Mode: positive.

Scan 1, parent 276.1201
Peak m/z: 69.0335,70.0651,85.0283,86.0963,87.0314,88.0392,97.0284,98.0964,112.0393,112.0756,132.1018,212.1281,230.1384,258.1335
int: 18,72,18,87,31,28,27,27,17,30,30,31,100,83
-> Low-mass fragments fit 132.1018 C6H14NO2+, 112.0756 C6H10NO+, 112.0393 C5H6NO2+, 98.0964 C6H12N+, 97.0284 C5H5O2+, 88.0392 C3H6NO2+, 86.0963 C5H12N+, 85.0283 C4H5O2+, 70.0651 C4H8N+, 69.0335 C4H5O+. RT 1.1 min.

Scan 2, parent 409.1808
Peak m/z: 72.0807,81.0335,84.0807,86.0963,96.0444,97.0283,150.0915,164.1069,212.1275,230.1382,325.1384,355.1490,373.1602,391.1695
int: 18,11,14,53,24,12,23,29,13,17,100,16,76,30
ion: C4H10N+,C5H5O+,C5H10N+,C5H12N+,C5H6NO+,C5H5O2+,C9H12NO+,C10H14NO+,C11H18NO3+,C11H20NO4+,C15H21N2O6+ loss of CH8O4,C16H23N2O7+ loss of 3 H2O,C16H25N2O8+ loss of 2 H2O,C16H27N2O9+ loss of H2O
-> Likely formula C16H28N2O10 ([M+H]+, ion C16H29N2O10+). Likely class: Carboxylic acids and derivatives. Estimated probability 0.87. RT 1.1 min.
Structure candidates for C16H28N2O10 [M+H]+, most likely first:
N-(1-deoxyfructos-1-yl)-isoleucyl-aspartate, CCC(C)C(NCC1(O)OCC(O)C(O)C1O)C(=O)NC(CC(=O)O)C(=O)O: 35%
N-(1-deoxyfructos-1-yl)-valyl-glutamate, CC(C)C(NCC1(O)OCC(O)C(O)C1O)C(=O)NC(CCC(=O)O)C(=O)O: 5%
CC(C)CC(NCC(=O)C(O)C(O)C(O)CO)C(=O)NC(CC(=O)O)C(=O)O (in silico): 4%
not listed: 56%

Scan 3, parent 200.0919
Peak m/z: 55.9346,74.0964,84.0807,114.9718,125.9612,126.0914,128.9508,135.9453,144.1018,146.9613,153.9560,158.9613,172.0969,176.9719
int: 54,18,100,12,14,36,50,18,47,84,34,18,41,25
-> Composition C9H14NO4+; not identified further. Some main peaks are unassigned, so the spectrum may be mixed. RT 1.3 min.

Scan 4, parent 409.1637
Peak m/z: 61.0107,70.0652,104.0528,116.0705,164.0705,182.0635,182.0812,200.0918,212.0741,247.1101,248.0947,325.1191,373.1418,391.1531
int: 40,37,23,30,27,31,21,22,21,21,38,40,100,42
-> Neutral losses: H2O to 391.1531, 2 H2O to 373.1418, C6H10O5 to 247.1101. Formula candidates: C16H29N2O8S+ 0.82. The first would be C16H28N2O8S as [M+H]+. Under C16H29N2O8S+: assigned ions: 391.1531 C16H27N2O7S+, 373.1418 C16H25N2O6S+, 248.0947 C10H18NO4S+, 247.1101 C10H19N2O3S+, 212.0741 C10H14NO2S+, 200.0918 C9H14NO4+, 182.0812 C9H12NO3+, 182.0635 C9H12NOS+, 164.0705 C9H10NO2+, 116.0705 C5H10NO2+, 104.0528 C4H10NS+, 70.0652 C4H8N+, 61.0107 C2H5S+. RT 2.9 min.

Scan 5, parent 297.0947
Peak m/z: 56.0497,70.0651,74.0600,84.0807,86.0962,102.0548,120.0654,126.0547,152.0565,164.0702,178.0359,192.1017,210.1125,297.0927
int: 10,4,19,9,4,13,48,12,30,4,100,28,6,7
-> Low-mass fragments fit 126.0547 C6H8NO2+, 120.0654 C4H10NO3+, 102.0548 C4H8NO2+, 84.0807 C5H10N+, 74.0600 C3H8NO+, 56.0497 C3H6N+. RT 3.0 min.

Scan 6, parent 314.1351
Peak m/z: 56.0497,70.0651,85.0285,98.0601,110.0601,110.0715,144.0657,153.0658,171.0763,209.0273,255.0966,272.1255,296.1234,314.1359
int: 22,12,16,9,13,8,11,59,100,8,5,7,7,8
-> Formula candidates: C13H20N3O6+ 0.72. The first would be C13H19N3O6 as [M+H]+. Under C13H20N3O6+: main product ions: 296.1234 C13H18N3O5+, 255.0966 C11H15N2O5+, 171.0763 C7H11N2O3+, 153.0658 C7H9N2O2+, 144.0657 C6H10NO3+, 110.0715 C5H8N3+, 110.0601 C6H8NO+, 98.0601 C5H8NO+, 85.0285 C4H5O2+, 70.0651 C4H8N+, 56.0497 C3H6N+. RT 3.1 min.

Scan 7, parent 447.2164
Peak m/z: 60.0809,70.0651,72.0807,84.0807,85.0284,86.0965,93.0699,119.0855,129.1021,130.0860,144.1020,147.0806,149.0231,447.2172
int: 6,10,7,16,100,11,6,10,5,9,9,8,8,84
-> Low-mass fragments fit 144.1020 C7H14NO2+, 130.0860 C6H12NO2+, 129.1021 C6H13N2O+, 119.0855 C9H11+, 93.0699 C7H9+, 86.0965 C5H12N+, 85.0284 C4H5O2+, 84.0807 C5H10N+, 72.0807 C4H10N+, 70.0651 C4H8N+, 60.0809 C3H10N+. Formula candidates: C20H35N2O7S+ 0.22. RT 3.1 min.

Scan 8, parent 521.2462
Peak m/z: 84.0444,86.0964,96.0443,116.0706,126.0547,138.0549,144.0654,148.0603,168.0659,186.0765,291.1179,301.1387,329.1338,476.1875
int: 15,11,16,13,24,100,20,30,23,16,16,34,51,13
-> Neutral losses: C2H7N to 476.1875. Low-mass fragments fit 168.0659 C8H10NO3+, 144.0654 C6H10NO3+, 138.0549 C7H8NO2+, 126.0547 C6H8NO2+, 116.0706 C5H10NO2+, 96.0443 C5H6NO+, 86.0964 C5H12N+, 84.0444 C4H6NO+. RT 3.2 min.

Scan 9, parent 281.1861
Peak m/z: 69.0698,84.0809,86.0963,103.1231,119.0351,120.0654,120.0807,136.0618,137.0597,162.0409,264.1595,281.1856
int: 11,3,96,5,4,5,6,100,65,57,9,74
ion: C5H9+,-,C5H12N+,C5H15N2+,-,C4H10NO3+,C8H10N+,-,C8H9O2+,-,C15H22NO3+ loss of NH3,C15H25N2O3+ (precursor)
-> Likely formula C15H24N2O3 ([M+H]+, ion C15H25N2O3+). Estimated probability 0.97. RT 3.3 min.
Structure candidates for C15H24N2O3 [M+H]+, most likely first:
COc1cc(CCC(=O)NCCCCCN)ccc1O (in silico): 19%
not listed: 81%

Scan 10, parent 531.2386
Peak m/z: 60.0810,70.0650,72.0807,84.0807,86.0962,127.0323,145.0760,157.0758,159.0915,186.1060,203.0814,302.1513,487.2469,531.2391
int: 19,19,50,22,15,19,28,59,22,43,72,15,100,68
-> Low-mass fragments fit 159.0915 C10H11N2+, 157.0758 C10H9N2+, 145.0760 C9H9N2+, 86.0962 C5H12N+, 84.0807 C5H10N+, 72.0807 C4H10N+, 70.0650 C4H8N+, 60.0810 C3H10N+. RT 3.4 min.

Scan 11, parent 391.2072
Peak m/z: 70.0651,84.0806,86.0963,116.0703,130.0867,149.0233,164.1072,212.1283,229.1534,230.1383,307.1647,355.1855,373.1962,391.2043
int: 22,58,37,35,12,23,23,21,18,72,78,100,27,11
ion: C4H8N+,C5H10N+,C5H12N+,C5H10NO2+,C6H12NO2+,C8H5O3+,C10H14NO+,C11H18NO3+,-,C11H20NO4+,C16H23N2O4+ loss of CH8O4,C17H27N2O6+ loss of 2 H2O,C17H29N2O7+ loss of H2O,C17H31N2O8+ (precursor)
-> Likely formula C17H30N2O8 ([M+H]+, ion C17H31N2O8+). This scan alone may not settle the call. Estimated probability 0.92. RT 3.4 min.
Structure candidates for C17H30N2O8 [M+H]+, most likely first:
CC(C)CC(NCC(=O)C(O)C(O)C(O)CO)C(=O)N1CCCC1C(=O)O (in silico): 13%
not listed: 87%

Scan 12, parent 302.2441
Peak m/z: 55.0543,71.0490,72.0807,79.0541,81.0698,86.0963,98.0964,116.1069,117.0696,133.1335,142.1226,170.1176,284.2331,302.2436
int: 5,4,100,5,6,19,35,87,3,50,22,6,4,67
ion: C4H7+,-,C4H10N+,C6H7+,C6H9+,C5H12N+,C6H12N+,C6H14NO+,-,C6H17N2O+,C8H16NO+,C9H16NO2+,-,C15H32N3O3+ (precursor)
-> Likely formula C15H31N3O3 ([M+H]+, ion C15H32N3O3+). Estimated probability 0.85. RT 3.4 min.

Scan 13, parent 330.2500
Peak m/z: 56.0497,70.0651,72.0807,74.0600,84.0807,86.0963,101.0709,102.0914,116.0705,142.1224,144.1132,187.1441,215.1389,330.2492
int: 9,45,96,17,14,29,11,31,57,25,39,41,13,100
ion: C3H6N+,C4H8N+,C4H10N+,C3H8NO+,C5H10N+,C5H12N+,C4H9N2O+,C5H12NO+,C5H10NO2+,C8H16NO+,C6H14N3O+,C9H19N2O2+,C10H19N2O3+,C15H32N5O3+ (precursor)
-> Ion formula probably C15H32N5O3+. Estimated probability 0.75. RT 3.5 min.

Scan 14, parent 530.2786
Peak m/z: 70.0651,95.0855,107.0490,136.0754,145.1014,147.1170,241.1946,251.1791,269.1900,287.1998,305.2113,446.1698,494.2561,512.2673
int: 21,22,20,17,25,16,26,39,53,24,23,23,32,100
ion: C4H8N+,C7H11+,C7H7O+,C8H10NO+,C11H13+,C11H15+,C18H25+,C19H23+,C19H25O+,C19H27O2+,C19H29O3+,-,C26H40NO6S+ loss of 2 H2O,C26H42NO7S+ loss of H2O
-> Ion formula probably C26H44NO8S+. Estimated probability 0.55. RT 3.6 min.

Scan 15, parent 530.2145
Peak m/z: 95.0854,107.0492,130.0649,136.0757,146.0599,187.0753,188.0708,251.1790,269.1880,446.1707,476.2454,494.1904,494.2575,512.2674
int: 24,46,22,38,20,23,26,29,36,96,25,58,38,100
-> Low-mass fragments fit 136.0757 C8H10NO+, 130.0649 C9H8N+, 107.0492 C7H7O+, 95.0854 C7H11+. RT 3.7 min.

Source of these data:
Organism or sample type: Mus musculus
Mass spectrometer: Q Exactive
Material: feces
Extract: 70% methanol
Genotype: Baat knockout
Study: BAAT knockout mouse metabolome
